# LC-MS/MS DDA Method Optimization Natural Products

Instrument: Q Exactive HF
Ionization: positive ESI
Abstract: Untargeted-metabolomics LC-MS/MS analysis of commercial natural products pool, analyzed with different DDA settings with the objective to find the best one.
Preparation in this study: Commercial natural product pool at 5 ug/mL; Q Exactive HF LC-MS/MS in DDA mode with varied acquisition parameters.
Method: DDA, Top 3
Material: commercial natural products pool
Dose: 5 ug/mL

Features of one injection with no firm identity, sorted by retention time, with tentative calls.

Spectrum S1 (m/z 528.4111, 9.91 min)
    57.0674 ... 3
    57.0706 ... 19 C4H9+
    71.0862 ... 25 C5H11+
    73.0655 ... 6 C4H9O+
    74.0973 ... 2
    83.0861 ... 3
    85.1017 ... 24 C6H13+
    87.0444 ... 4 C4H7O2+
    89.0602 ... 100 C4H9O2+
    98.9469 ... 2
    99.1170 ... 2
    117.0913 ... 4
    130.0865 ... 3
    133.0861 ... 36 C6H13O3+
    141.1638 ... 2
    177.1118 ... 9 C8H17O4+
    185.1908 ... 2
    220.8286 ... 4
    229.2170 ... 2
    454.0871 ... 1
Annotation: [M+NH4]+ of C26H54O9; probably CCCCCCCCCCOCCOCCOCCOCCOCCOCCOCCOCCO or a near isomer. Likely class: Organooxygen compounds.
Ranked candidates for C26H54O9 [M+NH4]+: CCCCCCCCCCOCCOCCOCCOCCOCCOCCOCCOCCO, p=0.70 | not listed, p=0.30

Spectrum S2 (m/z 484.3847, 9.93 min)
    57.0706 ... 24 C4H9+
    69.0705 ... 1
    71.0862 ... 27 C5H11+
    73.0654 ... 7 C4H9O+
    74.0971 ... 11
    83.0860 ... 2
    85.1017 ... 24 C6H13+
    87.0445 ... 3
    89.0602 ... 100 C4H9O2+
    97.1015 ... 1
    99.1172 ... 2
    110.0108 ... 1
    117.0911 ... 3
    130.0867 ... 3
    133.0861 ... 31 C6H13O3+
    136.0585 ... 1
    141.1643 ... 2
    158.0704 ... 1
    177.1122 ... 7 C8H17O4+
    185.1910 ... 3
    219.9971 ... 4
    229.2161 ... 2
    292.8976 ... 1
    300.0353 ... 1
    327.2027 ... 2
Annotation: [M+NH4]+ of C24H50O8; a weak lead is CCCCCCCCCCOCCOCCOCCOCCOCCOCCOCCO or something close to it. Likely class: Organooxygen compounds.
Ranked candidates for C24H50O8 [M+NH4]+: CCCCCCCCCCOCCOCCOCCOCCOCCOCCOCCO, p=0.66 | not listed, p=0.34

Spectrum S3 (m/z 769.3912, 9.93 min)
    57.0707 ... 9 C4H9+
    67.0550 ... 8 C5H7+
    74.0970 ... 58 C4H12N+
    93.0704 ... 14 C7H9+
    95.0495 ... 13 C6H7O+
    95.0860 ... 52 C7H11+
    105.0704 ... 8 C8H9+
    107.0859 ... 33 C8H11+
    109.0652 ... 20 C7H9O+
    109.1015 ... 13 C8H13+
    111.0815 ... 19 C7H11O+
    119.0860 ... 10 C9H11+
    121.0651 ... 11 C8H9O+
    121.1017 ... 8 C9H13+
    123.0807 ... 63 C8H11O+
    135.0806 ... 17 C9H11O+
    137.0964 ... 12 C9H13O+
    145.1012 ... 16 C11H13+
    151.0755 ... 100 C9H11O2+
    153.0913 ... 10 C9H13O2+
    161.0966 ... 13 C11H13O+
    163.1118 ... 32 C11H15O+
    173.0968 ... 13 C12H13O+
    179.1072 ... 28 C11H15O2+
    191.1066 ... 16 C12H15O2+
    217.7909 ... 15
    272.0556 ... 41 C14H10NO5+
    394.1302 ... 13 C22H20NO6+
Annotation: [M+H]+ of C41H56N2O12; a weak lead is CCCNCc1c2c(O)c3c(O)c(C)c4c(c3c1O)C(=O)C(C)(OC=CC(OC)C(C)C(OC(C)=O)C(C)C(O)C(C)C(O)C(C)C=CC=C(C)C(=O)N2)O4 or something close to it.
Ranked candidates for C41H56N2O12 [M+H]+: CCN(CC)C(=O)COc1cc2c(O)c3c(O)c(C)c4c(c13)C(=O)C(C)(OC=CC(OC)C(C)C(O)C(C)C(O)C(C)C(O)C(C)C=CC=C(C)C(=O)N2)O4, p=0.29 | CCCNCc1c2c(O)c3c(O)c(C)c4c(c3c1O)C(=O)C(C)(OC=CC(OC)C(C)C(OC(C)=O)C(C)C(O)C(C)C(O)C(C)C=CC=C(C)C(=O)N2)O4, p=0.07 | not listed, p=0.64

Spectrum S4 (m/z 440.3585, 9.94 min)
    57.0705 ... 23 C4H9+
    71.0861 ... 27 C5H11+
    73.0651 ... 4 C4H9O+
    74.0972 ... 17
    83.0862 ... 3
    85.1018 ... 22 C6H13+
    89.0602 ... 100 C4H9O2+
    117.0909 ... 3
    123.9399 ... 3
    133.0857 ... 29 C6H13O3+
    177.1120 ... 8 C8H17O4+
    229.2138 ... 4
Annotation: [M+NH4]+ of C22H46O7; a weak lead is CCCCCCCCCCOCCOCCOCCOCCOCCOCCO or something close to it.
Ranked candidates for C22H46O7 [M+NH4]+: CCCCCCCCCCOCCOCCOCCOCCOCCOCCO, p=0.62 | CC(C)CCCCCCCOCCOCCOCCOCCOCCOCCO, p=0.06 | not listed, p=0.32

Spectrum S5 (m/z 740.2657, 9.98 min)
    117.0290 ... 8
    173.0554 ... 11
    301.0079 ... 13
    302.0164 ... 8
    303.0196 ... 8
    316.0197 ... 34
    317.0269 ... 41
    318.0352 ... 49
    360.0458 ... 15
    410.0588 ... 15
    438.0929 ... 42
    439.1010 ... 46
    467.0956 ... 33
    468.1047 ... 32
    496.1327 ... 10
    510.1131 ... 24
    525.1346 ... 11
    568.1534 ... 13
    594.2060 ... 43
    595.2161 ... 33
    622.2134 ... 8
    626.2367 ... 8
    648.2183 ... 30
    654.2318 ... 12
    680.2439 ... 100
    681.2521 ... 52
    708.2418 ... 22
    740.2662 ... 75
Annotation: Precursor loses C2H4O2 to 680.2439. Low-mass fragments fit 173.0554 C6H9N2O4+.

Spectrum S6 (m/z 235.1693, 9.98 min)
    57.0706 ... 29 C4H9+
    73.0289 ... 1
    81.0703 ... 1
    95.0858 ... 1
    109.1011 ... 1
    123.0445 ... 2 C7H7O2+
    179.1066 ... 33 C11H15O2+ loss of C4H8
    197.8125 ... 1
    217.2137 ... 2
    219.1385 ... 1
    235.1692 ... 100 precursor
Annotation: [M+H]+ of C15H22O2; best candidate, uncertain: 3,5-Ditert-butyl-4-hydroxybenzaldehyde, CC(C)(C)c1cc(C=O)cc(C(C)(C)C)c1O.
Ranked candidates for C15H22O2 [M+H]+: 3,5-Ditert-butyl-4-hydroxybenzaldehyde, CC(C)(C)c1cc(C=O)cc(C(C)(C)C)c1O, p=0.59 | 3,5-Di-tert-butylsalicylaldehyde, CC(C)(C)c1cc(C=O)c(O)c(C(C)(C)C)c1, p=0.06 | not listed, p=0.35

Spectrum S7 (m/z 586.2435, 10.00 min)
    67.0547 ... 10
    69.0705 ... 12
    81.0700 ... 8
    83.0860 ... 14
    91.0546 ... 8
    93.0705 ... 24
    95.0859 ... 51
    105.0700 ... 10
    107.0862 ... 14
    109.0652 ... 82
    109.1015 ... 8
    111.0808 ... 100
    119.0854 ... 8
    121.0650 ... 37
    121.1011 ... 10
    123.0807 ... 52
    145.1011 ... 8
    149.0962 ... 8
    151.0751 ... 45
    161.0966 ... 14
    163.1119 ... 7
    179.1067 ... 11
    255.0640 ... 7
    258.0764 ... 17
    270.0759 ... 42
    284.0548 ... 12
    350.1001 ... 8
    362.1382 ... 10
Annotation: Ranked ion formulas (unconfirmed): C34H36NO8+ 0.75; C26H40N3O10S+ 0.18. The first would be C34H35NO8 as [M+H]+. Assuming C34H36NO8+: main product ions: 362.1382 C22H20NO4+, 284.0548 C15H10NO5+, 270.0759 C15H12NO4+, 258.0764 C14H12NO4+, 179.1067 C11H15O2+, 163.1119 C11H15O+, 161.0966 C11H13O+, 151.0751 C9H11O2+, 149.0962 C10H13O+, 145.1011 C11H13+, 123.0807 C8H11O+, 121.1011 C9H13+, 121.0650 C8H9O+, 119.0854 C9H11+, 111.0808 C7H11O+, 109.1015 C8H13+, 109.0652 C7H9O+, 107.0862 C8H11+, 105.0700 C8H9+, 95.0859 C7H11+, 93.0705 C7H9+, 91.0546 C7H7+, 83.0860 C6H11+, 81.0700 C6H9+, 69.0705 C5H9+, 67.0547 C5H7+.

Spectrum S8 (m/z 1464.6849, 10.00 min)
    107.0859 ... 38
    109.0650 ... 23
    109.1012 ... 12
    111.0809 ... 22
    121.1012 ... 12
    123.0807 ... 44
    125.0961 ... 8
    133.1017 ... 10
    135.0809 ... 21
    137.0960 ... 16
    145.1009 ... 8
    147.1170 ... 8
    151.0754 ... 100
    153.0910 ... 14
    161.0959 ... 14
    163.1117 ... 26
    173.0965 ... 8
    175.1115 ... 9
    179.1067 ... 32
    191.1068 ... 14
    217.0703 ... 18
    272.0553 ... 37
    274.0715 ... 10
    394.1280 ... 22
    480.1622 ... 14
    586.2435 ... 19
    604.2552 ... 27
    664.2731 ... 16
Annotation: Low-mass fragments fit 163.1117 C11H15O+, 161.0959 C11H13O+, 147.1170 C11H15+, 137.0960 C9H13O+, 135.0809 C9H11O+, 133.1017 C10H13+, 125.0961 C8H13O+, 123.0807 C8H11O+, 121.1012 C9H13+, 111.0809 C7H11O+, 109.1012 C8H13+, 109.0650 C7H9O+, 107.0859 C8H11+.

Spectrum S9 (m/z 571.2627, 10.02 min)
    79.0289 ... 6 C4H3N2+
    124.0372 ... 24 C4H7NNaO2+
    183.1373 ... 11 C11H19O2+
    186.0163 ... 100 C8H5NNaO3+
    216.8722 ... 26
    287.0644 ... 15 C12H12N2NaO5+
    303.3188 ... 9
    307.1881 ... 36 C16H28NaO4+
    408.2350 ... 56 C20H35NNaO6+
    437.4479 ... 5
    571.2590 ... 6 precursor
Annotation: [M+Na]+ of C28H40N2O9; best candidate, uncertain: Antimycin A, CCCCCCC1C(=O)OC(C)C(NC(=O)c2cccc(NC=O)c2O)C(=O)OC(C)C1OC(=O)CC(C)C. Likely class: Benzene and substituted derivatives.
Ranked candidates for C28H40N2O9 [M+Na]+: Antimycin A, CCCCCCC1C(=O)OC(C)C(NC(=O)c2cccc(NC=O)c2O)C(=O)OC(C)C1OC(=O)CC(C)C, p=0.64 | Antimycin A1a, CCCCCCC1C(=O)OC(C)C(NC(=O)c2cccc(NC=O)c2O)C(=O)OC(C)C1OC(=O)C(C)CC, p=0.14 | CCCCCCC1C(=O)OC(C)C(NC(=O)c2cccc(NC=O)c2O)C(=O)OC(C)C1C(C)(CC)C(=O)O, p=0.03 | not listed, p=0.19

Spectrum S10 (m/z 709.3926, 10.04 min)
    240.2000 ... 4
    477.2616 ... 11 C28H38NaO5+
    691.3809 ... 23 C39H56NaO9+ loss of H2O
    709.3929 ... 100 precursor
Annotation: Best ion formula, uncertain: C39H58NaO10+.
Ranked candidates for C39H58O10 [M+Na]+: CC(C)C(C)C(O)C1OC2CC3(O)C4CC(=O)C5C(c6cc(O)cc(O)c6)C(O)C(O)CC5(C)C4C4(CCCC4)CC3(C)C2C1(O)CCO (in silico), p=0.10 | not listed, p=0.90

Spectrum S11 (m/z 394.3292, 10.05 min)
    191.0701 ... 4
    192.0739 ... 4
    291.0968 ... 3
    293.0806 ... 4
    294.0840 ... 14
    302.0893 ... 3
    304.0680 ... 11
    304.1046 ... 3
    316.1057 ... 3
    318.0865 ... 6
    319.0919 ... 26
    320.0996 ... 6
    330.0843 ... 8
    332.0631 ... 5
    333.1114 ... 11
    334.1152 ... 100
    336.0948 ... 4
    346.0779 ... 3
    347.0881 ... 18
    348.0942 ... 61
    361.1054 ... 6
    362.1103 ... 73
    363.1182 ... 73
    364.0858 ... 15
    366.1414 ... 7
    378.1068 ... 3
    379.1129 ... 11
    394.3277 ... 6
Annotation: Composition C22H45NNaO3+; not identified further. This ion alone may not settle the call. Much of the strong signal is not assigned to this ion.

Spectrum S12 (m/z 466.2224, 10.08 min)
    57.0706 ... 6 C4H9+
    74.0970 ... 54 C4H12N+
    94.0553 ... 1
    191.0698 ... 1
    293.0830 ... 3
    303.3341 ... 3
    318.0904 ... 3
    329.0791 ... 1
    333.1117 ... 26 C21H17O4+
    333.1550 ... 2
    346.0846 ... 3
    347.0904 ... 9
    361.1072 ... 27
    362.1150 ... 22 C22H18O5+•
    363.0862 ... 3
    365.1390 ... 3
    378.1087 ... 3
    393.0726 ... 2
    393.0898 ... 2
    393.1329 ... 100 C23H21O6+ loss of C4H11N
Annotation: Likely formula C27H31NO6 ([M+H]+, ion C27H32NO6+).

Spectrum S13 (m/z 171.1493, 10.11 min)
    55.0549 ... 8 C4H7+
    63.0170 ... 2
    69.0705 ... 2
    72.0450 ... 77 C3H6NO+ loss of C6H13N
    83.0861 ... 21 C6H11+ loss of C3H8N2O
    89.0714 ... 100 C3H9N2O+ loss of C6H10
    100.1124 ... 9 C6H14N+ loss of C3H5NO
    116.1485 ... 2
    143.0856 ... 2
    149.0461 ... 2
    156.0938 ... 3
    171.1492 ... 88 precursor
Annotation: Likely formula C9H18N2O ([M+H]+, ion C9H19N2O+).
Ranked candidates for C9H18N2O [M+H]+: 3-Cyclohexyl-1,1-dimethylurea, CN(C)C(=O)NC1CCCCC1, p=0.15 | not listed, p=0.85

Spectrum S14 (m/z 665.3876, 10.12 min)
    73.9299 ... 5
    95.0859 ... 7 C7H11+
    107.0859 ... 5 C8H11+
    109.0652 ... 4 C7H9O+
    111.0810 ... 2 C7H11O+
    123.0805 ... 4 C8H11O+
    137.0966 ... 2 C9H13O+
    151.0757 ... 7 C9H11O2+
    259.0587 ... 2 C12H12NaO5+
    272.0577 ... 2
    273.0641 ... 9
    303.3326 ... 5
    429.2610 ... 4 C24H38NaO5+
    447.2712 ... 21 C24H40NaO6+
    465.2815 ... 6 C24H42NaO7+
    469.2970 ... 4
    487.3029 ... 8 C27H44NaO6+
    527.3350 ... 4 C30H48NaO6+
    545.8476 ... 3
    573.3356 ... 3
    591.3505 ... 8 C31H52NaO9+ loss of C3H6O2
    620.5811 ... 2
    629.3667 ... 4
    647.3777 ... 36 C34H56NaO10+ loss of H2O
    647.9595 ... 3
    665.3868 ... 100 precursor
Annotation: [M+Na]+ of C34H58O11; a weak lead is 3-O-Demethylmonensin B, CC1CC(C)C(O)(CO)OC1C1CC(C)C(C2(C)CCC(C3(C)CCC4(CC(O)C(C)C(C(C)C(O)C(C)C(=O)O)O4)O3)O2)O1 or something close to it. Likely class: Fatty Acyls.
Ranked candidates for C34H58O11 [M+Na]+: 3-O-Demethylmonensin B, CC1CC(C)C(O)(CO)OC1C1CC(C)C(C2(C)CCC(C3(C)CCC4(CC(O)C(C)C(C(C)C(O)C(C)C(=O)O)O4)O3)O2)O1, p=0.27 | not listed, p=0.73

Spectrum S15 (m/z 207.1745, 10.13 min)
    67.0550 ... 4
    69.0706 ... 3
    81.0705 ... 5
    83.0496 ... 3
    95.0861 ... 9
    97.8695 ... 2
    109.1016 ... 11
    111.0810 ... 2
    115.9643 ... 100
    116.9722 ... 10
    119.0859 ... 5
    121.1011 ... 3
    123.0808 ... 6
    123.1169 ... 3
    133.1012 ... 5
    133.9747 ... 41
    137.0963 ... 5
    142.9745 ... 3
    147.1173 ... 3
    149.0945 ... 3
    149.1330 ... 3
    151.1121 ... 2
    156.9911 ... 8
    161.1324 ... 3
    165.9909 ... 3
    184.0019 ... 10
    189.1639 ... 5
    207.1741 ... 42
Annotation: Likely formula C14H22O ([M+H]+, ion C14H23O+). Much of the strong signal is not assigned to this ion.

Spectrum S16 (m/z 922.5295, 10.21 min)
    83.1062 ... 5
    195.0270 ... 6 C7H8NaO5+
    209.0419 ... 12 C8H10NaO5+
    303.3340 ... 8
    306.0939 ... 7
    320.1072 ... 8 C23H14NO+
    345.2049 ... 11 C19H30NaO4+
    362.9965 ... 5 C13H8NaO11+
    367.2221 ... 8
    395.2192 ... 30 C23H32NaO4+
    395.2680 ... 5 C22H37NO5+•
    413.2287 ... 8
    427.2442 ... 10
    439.2081 ... 8
    479.0814 ... 5
    568.2881 ... 6 C30H43NNaO8+
    600.3104 ... 10
    890.5210 ... 5
    922.5297 ... 100 precursor
Annotation: [M+Na]+ of C50H77NO13; a weak lead is COC1CC(CC(C)C2CC(=O)C(C)C=C(C)C(O)C(OC)C(=O)C(C)CC(C)C=CC=CC=C(C)C(O)CC3CCC(C)C(O)(O3)C(=O)C(=O)N3CCCCC3C(=O)O2)CCC1O or something close to it.
Ranked candidates for C50H77NO13 [M+Na]+: COC1CC2CCC(C)C(O)(O2)C(=O)C(=O)N2CCCCC2C(=O)OC(C(C)CC2CCC(O)C(OC)C2)CC(=O)C(C)C=C(C)C(O)C(O)C(=O)C(C)CC(C)C=CC=CC=C1C, p=0.18 | COC1CC(CC(C)C2CC(=O)C(C)C=C(C)C(O)C(OC)C(=O)C(C)CC(C)C=CC=CC=C(C)C(O)CC3CCC(C)C(O)(O3)C(=O)C(=O)N3CCCCC3C(=O)O2)CCC1O, p=0.12 | COC1CC2CCC(C)C(O)(O2)C(=O)C(=O)N2CCCCC2C(=O)OC(C(C)CC2CCC(O)C(O)C2)CC(=O)C(C)=CC(C)C(O)C(OC)C(=O)C(C)CC(C)C=CC=CC=C1C, p=0.06 | COC1CC2CCC(C)C(O)(O2)C(=O)C(=O)N2CCCCC2C(=O)OC(C(C)CC2CCC(O)C(OC)C2)CC(=O)C=CC(C)C(O)C(OC)C(=O)C(C)CC(C)C=CC=CC=C1C, p=0.04 | COC1CC2CCC(C)C(O)(O2)C(=O)C(=O)N2CCCCC2C(=O)OC(C(C)CC2CCC(O)C(OC)C2)CC(=O)C(C)=CC(C)C(O)C(OC)C(=O)CCC(C)C=CC=CC=C1C, p=0.04 | not listed, p=0.56

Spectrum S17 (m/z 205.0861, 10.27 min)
    56.0474 ... 1
    57.0706 ... 12 C4H9+
    67.0548 ... 1
    69.0707 ... 3
    81.0704 ... 6 C6H9+
    90.9289 ... 1
    93.0704 ... 5 C7H9+
    95.0860 ... 6
    97.1014 ... 2
    107.0859 ... 6 C8H11+ loss of C4H2O3
    109.1015 ... 6
    113.9640 ... 8
    121.0288 ... 3
    121.1014 ... 10 C9H13+ loss of C3O3
    123.0812 ... 4
    123.1171 ... 3
    131.9746 ... 3
    135.0811 ... 2
    135.1176 ... 5
    145.1010 ... 1
    149.0234 ... 100 C8H5O3+ loss of C4H8
    149.1326 ... 8
    163.1480 ... 1
Annotation: [M+H-H2O]+ of C12H14O4; best candidate, uncertain: Monobutyl phthalate, CCCCOC(=O)c1ccccc1C(=O)O. Likely class: Benzene and substituted derivatives.
Ranked candidates for C12H14O4 [M+H-H2O]+: Monobutyl phthalate, CCCCOC(=O)c1ccccc1C(=O)O, p=0.56 | not listed, p=0.44

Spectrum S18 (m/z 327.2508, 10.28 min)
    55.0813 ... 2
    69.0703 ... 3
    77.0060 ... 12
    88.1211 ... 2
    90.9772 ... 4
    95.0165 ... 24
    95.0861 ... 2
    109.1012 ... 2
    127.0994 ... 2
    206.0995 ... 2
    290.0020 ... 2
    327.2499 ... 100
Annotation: Low-mass fragments fit 109.1012 C8H13+, 95.0861 C7H11+, 69.0703 C5H9+.

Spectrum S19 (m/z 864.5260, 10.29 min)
    69.0705 ... 23 C5H9+
    79.0548 ... 20 C6H7+
    81.0705 ... 35 C6H9+
    84.0813 ... 100 C5H10N+
    91.0547 ... 32 C7H7+
    93.0704 ... 36 C7H9+
    95.0860 ... 34 C7H11+
    97.0652 ... 24 C6H9O+
    101.0601 ... 25 C5H9O2+
    105.0703 ... 50 C8H9+
    107.0859 ... 42 C8H11+
    109.0652 ... 19 C7H9O+
    111.0808 ... 17 C7H11O+
    119.0858 ... 41 C9H11+
    121.1014 ... 22 C9H13+
    130.0864 ... 74 C6H12NO2+
    131.0856 ... 26 C10H11+
    133.1013 ... 58 C10H13+
    135.0805 ... 20 C9H11O+
    145.1012 ... 31 C11H13+
    147.1169 ... 62 C11H15+
    149.0962 ... 17 C10H13O+
    157.1012 ... 38 C12H13+
    159.1169 ... 23 C12H15+
    161.0962 ... 18 C11H13O+
    175.1118 ... 67 C12H15O+
    193.1221 ... 16 C12H17O2+
    305.2123 ... 18 C19H29O3+
Annotation: Best ion formula, uncertain: C50H74NO11+.
Ranked candidates for C50H77NO13 [M+H-2H2O]+: COC1CC(CC(C)C2CC(=O)C(C)C=C(C)C(O)C(OC)C(=O)C(C)CC(C)C=CC=CC=C(C)C(O)CC3CCC(C)C(O)(O3)C(=O)C(=O)N3CCCCC3C(=O)O2)CCC1O, p=0.17 | 41-O-demethylrapamycin, COC1CC2CCC(C)C(O)(O2)C(=O)C(=O)N2CCCCC2C(=O)OC(C(C)CC2CCC(O)C(O)C2)CC(=O)C(C)C=C(C)C(O)C(OC)C(=O)C(C)CC(C)C=CC=CC=C1C, p=0.03 | not listed, p=0.80
